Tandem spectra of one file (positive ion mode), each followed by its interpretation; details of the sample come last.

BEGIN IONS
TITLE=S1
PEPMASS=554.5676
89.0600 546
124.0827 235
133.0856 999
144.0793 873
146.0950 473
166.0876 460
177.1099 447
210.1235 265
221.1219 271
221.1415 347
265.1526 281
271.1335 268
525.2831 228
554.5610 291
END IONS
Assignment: Low-mass fragments fit 166.0876 C9H12NO2+, 89.0600 C4H9O2+. Often a marker: 89.0600 (polyethylene glycol unit); isomers are possible. No confident formula. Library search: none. RT = 4.0 min

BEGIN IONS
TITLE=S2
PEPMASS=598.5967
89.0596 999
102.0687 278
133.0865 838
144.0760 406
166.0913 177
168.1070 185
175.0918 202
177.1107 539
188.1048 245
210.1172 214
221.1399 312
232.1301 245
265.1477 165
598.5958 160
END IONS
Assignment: Low-mass fragments fit 144.0760 C5H10N3O2+, 89.0596 C4H9O2+. Often a marker: 89.0596 (polyethylene glycol unit); isomers are possible. No confident formula. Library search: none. RT = 4.0 min

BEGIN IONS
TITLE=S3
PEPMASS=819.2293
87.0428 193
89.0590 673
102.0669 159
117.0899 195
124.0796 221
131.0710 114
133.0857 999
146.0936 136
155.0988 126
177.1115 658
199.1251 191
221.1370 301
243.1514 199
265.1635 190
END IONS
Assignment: Low-mass fragments fit 131.0710 C6H11O3+, 89.0590 C4H9O2+, 87.0428 C4H7O2+. Often a marker: 89.0590 (polyethylene glycol unit); isomers are possible. No confident formula. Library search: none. RT = 4.2 min

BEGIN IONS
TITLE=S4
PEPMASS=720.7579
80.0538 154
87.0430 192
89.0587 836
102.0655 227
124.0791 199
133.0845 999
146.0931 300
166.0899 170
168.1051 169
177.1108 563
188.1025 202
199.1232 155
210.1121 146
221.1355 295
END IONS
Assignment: Low-mass fragments fit 102.0655 C3H8N3O+, 89.0587 C4H9O2+, 87.0430 C4H7O2+. Often a marker: 89.0587 (polyethylene glycol unit); isomers are possible. No confident formula. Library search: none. RT = 4.4 min

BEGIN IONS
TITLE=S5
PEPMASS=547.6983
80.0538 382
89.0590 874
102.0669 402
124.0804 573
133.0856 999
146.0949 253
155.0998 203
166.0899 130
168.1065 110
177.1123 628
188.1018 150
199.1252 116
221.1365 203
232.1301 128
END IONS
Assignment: Low-mass fragments fit 89.0590 C4H9O2+. Often a marker: 89.0590 (polyethylene glycol unit); isomers are possible. No confident formula. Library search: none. RT = 4.4 min

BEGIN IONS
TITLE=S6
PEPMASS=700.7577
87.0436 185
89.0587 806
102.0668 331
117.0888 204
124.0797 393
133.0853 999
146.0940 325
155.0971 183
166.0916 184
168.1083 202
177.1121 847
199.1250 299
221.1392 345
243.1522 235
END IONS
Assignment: Low-mass fragments fit 89.0587 C4H9O2+, 87.0436 C4H7O2+. Often a marker: 89.0587 (polyethylene glycol unit); isomers are possible. No confident formula. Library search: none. RT = 4.4 min

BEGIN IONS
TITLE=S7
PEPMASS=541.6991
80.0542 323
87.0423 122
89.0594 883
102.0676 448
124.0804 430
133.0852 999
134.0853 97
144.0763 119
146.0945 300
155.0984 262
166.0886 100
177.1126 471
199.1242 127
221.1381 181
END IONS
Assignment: Low-mass fragments fit 89.0594 C4H9O2+. Often a marker: 89.0594 (polyethylene glycol unit); isomers are possible. No confident formula. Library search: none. RT = 4.4 min

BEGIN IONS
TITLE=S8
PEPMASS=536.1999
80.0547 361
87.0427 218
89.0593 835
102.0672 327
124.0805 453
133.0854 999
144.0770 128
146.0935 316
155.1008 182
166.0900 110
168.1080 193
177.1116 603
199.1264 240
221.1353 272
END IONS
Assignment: Low-mass fragments fit 89.0593 C4H9O2+. Often a marker: 89.0593 (polyethylene glycol unit); isomers are possible. No confident formula. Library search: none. RT = 4.4 min

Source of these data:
Sample origin: Homo sapiens
Mass spectrometer: impact
Study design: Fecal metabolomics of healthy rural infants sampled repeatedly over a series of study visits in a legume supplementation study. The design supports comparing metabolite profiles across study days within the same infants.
This injection: material: feces; time: day 2; method: C18 reverse phase, ESI positive, Maxis Impact HD; clinical group: healthy; extract: ethanol-water (9:1)
Project: Malawi Legume Study
Accession: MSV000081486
